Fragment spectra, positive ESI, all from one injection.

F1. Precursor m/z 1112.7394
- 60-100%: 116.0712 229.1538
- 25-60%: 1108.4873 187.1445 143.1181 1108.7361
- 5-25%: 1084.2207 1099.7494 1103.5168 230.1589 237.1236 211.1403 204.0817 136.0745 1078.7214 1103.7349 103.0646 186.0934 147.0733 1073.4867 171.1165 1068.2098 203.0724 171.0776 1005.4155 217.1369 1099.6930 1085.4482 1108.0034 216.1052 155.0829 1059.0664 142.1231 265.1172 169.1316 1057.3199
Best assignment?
By mass alone: 116.0712 C5H10NO2+. RT 6.4 min.

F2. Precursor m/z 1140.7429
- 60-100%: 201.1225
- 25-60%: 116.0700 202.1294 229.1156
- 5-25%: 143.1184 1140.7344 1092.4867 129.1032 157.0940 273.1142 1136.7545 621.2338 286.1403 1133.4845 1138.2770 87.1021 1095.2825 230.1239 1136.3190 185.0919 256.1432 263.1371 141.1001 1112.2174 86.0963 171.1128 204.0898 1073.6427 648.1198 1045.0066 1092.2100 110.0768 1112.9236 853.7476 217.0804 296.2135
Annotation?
By mass alone: 116.0700 C5H10NO2+, 86.0963 C5H12N+. RT 6.4 min.

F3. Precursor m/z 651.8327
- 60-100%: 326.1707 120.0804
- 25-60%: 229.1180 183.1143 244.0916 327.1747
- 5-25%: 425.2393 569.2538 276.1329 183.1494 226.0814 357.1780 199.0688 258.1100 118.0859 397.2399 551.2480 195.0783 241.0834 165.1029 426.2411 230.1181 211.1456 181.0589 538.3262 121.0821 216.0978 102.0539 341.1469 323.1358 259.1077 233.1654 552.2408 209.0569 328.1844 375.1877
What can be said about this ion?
By mass alone: 118.0859 C5H12NO2+, 102.0539 C4H8NO2+. RT 6.4 min.

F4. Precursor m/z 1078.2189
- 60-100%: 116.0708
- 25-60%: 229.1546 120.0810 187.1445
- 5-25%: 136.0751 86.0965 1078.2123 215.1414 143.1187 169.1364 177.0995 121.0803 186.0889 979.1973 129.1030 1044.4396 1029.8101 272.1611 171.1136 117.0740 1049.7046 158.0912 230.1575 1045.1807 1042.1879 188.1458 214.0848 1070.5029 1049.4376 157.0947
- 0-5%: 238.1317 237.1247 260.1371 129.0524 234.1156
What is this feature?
By mass alone: 116.0708 C5H10NO2+, 86.0965 C5H12N+. Commonly read as 86.0965 (leucine or isoleucine immonium), though other structures fit. RT 6.5 min.

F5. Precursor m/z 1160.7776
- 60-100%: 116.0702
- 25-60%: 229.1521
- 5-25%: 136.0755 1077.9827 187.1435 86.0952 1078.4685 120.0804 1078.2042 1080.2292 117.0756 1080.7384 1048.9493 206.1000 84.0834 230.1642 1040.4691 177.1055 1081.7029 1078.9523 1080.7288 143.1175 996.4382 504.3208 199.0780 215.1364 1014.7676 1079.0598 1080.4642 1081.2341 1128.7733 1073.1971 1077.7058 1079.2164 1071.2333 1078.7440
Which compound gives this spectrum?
By mass alone: 116.0702 C5H10NO2+, 86.0952 C5H12N+. Commonly read as 86.0952 (leucine or isoleucine immonium), though other structures fit. RT 6.5 min.

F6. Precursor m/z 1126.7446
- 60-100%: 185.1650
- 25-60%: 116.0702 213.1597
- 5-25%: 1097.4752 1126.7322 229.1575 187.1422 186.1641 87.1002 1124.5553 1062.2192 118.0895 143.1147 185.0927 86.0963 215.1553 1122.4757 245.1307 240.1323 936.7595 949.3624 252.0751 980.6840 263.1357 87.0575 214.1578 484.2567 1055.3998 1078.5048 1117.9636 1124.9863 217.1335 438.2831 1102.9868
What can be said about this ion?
Losses from the precursor: C6H10O4 to 980.6840. By mass alone: 116.0702 C5H10NO2+, 86.0963 C5H12N+. RT 6.6 min.

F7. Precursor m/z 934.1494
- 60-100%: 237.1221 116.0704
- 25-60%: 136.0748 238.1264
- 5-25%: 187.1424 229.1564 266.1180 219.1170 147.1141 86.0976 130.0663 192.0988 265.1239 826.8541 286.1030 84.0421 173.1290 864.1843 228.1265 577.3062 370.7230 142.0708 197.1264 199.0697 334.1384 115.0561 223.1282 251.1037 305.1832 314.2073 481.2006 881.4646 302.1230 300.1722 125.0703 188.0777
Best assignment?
By mass alone: 130.0663 C9H8N+, 116.0704 C5H10NO2+, 86.0976 C5H12N+. RT 6.6 min.

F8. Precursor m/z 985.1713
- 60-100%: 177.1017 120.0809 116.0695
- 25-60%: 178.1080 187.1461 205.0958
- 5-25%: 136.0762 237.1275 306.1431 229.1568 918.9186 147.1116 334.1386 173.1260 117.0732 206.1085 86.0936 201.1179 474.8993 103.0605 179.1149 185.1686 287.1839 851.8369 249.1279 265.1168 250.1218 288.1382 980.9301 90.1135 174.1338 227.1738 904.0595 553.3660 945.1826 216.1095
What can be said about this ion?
By mass alone: 174.1338 C6H16N5O+, 147.1116 C6H15N2O2+, 116.0695 C5H10NO2+. RT 6.7 min.

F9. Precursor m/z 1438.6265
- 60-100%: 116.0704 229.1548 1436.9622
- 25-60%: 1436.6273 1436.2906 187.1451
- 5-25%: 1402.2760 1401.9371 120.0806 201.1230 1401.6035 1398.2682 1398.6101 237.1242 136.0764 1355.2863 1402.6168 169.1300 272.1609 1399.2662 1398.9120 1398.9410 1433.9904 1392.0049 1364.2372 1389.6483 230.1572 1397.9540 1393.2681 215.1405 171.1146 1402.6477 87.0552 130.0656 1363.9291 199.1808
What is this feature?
Losses from the precursor: HCl to 1402.6477. By mass alone: 130.0656 C9H8N+, 116.0704 C5H10NO2+, 87.0552 C3H7N2O+. RT 6.7 min.

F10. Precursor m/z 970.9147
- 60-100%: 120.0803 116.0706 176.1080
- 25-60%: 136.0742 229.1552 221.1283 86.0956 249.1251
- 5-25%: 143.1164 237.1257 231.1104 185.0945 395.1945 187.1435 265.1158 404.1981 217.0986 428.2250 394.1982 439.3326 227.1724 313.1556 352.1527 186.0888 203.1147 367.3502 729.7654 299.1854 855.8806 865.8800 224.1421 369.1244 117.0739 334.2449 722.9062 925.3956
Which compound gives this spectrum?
By mass alone: 116.0706 C5H10NO2+, 86.0956 C5H12N+. Commonly read as 86.0956 (leucine or isoleucine immonium), though other structures fit. RT 6.7 min.

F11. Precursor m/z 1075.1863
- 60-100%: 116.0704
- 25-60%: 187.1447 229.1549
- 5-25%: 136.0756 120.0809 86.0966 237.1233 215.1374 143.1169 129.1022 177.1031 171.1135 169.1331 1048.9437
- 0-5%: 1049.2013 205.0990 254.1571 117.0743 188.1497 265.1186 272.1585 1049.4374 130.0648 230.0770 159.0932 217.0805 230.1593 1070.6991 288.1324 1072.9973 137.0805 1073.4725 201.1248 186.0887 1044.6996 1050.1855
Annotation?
By mass alone: 116.0704 C5H10NO2+, 86.0966 C5H12N+. RT 6.7 min.

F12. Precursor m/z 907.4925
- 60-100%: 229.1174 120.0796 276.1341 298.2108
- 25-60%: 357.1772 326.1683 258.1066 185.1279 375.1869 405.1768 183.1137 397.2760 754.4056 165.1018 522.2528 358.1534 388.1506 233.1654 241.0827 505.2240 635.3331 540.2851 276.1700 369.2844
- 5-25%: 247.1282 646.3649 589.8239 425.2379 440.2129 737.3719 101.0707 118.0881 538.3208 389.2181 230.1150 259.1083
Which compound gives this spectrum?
By mass alone: 101.0707 C4H9N2O+. RT 6.7 min.

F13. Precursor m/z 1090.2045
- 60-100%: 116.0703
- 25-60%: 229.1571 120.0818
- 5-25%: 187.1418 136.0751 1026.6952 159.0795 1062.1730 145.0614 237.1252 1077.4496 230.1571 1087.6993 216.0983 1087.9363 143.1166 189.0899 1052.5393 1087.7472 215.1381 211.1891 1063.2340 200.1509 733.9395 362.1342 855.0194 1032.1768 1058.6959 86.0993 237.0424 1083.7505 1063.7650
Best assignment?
Losses from the precursor: C2H4 to 1062.1730. By mass alone: 116.0703 C5H10NO2+. RT 6.8 min.

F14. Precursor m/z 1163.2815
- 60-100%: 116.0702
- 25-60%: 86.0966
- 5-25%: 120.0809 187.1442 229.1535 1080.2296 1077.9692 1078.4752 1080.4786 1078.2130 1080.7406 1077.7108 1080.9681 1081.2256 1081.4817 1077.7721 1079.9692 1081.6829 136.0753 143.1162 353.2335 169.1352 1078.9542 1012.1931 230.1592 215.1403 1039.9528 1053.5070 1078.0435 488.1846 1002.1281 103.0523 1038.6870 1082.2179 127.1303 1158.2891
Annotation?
By mass alone: 116.0702 C5H10NO2+, 86.0966 C5H12N+. Commonly read as 86.0966 (leucine or isoleucine immonium), though other structures fit. RT 6.8 min.

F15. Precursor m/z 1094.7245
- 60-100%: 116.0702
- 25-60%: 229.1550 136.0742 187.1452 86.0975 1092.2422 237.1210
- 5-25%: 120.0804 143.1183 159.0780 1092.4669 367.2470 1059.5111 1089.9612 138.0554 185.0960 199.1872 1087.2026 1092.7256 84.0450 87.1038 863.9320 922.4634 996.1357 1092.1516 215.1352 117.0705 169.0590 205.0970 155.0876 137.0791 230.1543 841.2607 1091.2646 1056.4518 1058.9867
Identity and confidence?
By mass alone: 116.0702 C5H10NO2+, 86.0975 C5H12N+, 84.0450 C4H6NO+. Commonly read as 86.0975 (leucine or isoleucine immonium), 84.0450 (glutamate or glutamine fragment), though other structures fit. RT 7.0 min.

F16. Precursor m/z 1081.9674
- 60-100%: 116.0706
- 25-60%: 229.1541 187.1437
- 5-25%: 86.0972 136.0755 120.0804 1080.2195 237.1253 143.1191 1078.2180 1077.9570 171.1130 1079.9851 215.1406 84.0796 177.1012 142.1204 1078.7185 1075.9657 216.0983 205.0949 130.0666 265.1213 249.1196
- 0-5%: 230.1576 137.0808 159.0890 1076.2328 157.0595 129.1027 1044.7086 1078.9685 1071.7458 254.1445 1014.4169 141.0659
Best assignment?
By mass alone: 143.1191 C7H15N2O+, 116.0706 C5H10NO2+, 86.0972 C5H12N+. Commonly read as 86.0972 (leucine or isoleucine immonium), though other structures fit. RT 7.1 min.

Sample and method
Sample origin: Solanum tuberosum
Instrument: maXis Impact
Method: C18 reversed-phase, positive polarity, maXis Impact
Strain: Atlantic
Material: potato tuber
Flesh color: White
Treatment: Baked
Study: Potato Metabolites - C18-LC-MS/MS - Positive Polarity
Keywords: Potato metabolites
Accession: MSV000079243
